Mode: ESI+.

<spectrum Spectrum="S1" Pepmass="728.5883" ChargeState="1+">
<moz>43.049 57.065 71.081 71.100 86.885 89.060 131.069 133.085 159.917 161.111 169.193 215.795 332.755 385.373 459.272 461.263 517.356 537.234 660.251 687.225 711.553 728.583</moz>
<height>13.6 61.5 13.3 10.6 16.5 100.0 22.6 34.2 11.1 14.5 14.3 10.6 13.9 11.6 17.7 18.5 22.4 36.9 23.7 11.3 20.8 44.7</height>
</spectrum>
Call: Ion C38H82NO11+, likely [M+NH4]+ of C38H78O11; structure open. Some main peaks are unassigned, so the spectrum may be mixed. Retention 223 s.

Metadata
Preparation in this study: Urine frozen at -80 C; analysed by Q-TOF LC-MS/MS in positive mode; pooled group samples injected at two volumes.
Study design: Urine metabolomics of patients with minimal change disease and focal segmental glomerulosclerosis compared with healthy controls, to understand glomerular disease pathophysiology. These runs are pooled urine samples per group acquired for MS/MS in positive mode.
Run type: pooled QC
Method: Q-TOF LC-MS/MS positive mode
Dataset: Metabolomics Workbench ST000329 - GNPS - Minimal change disease and focal segmental sclerosis in urine
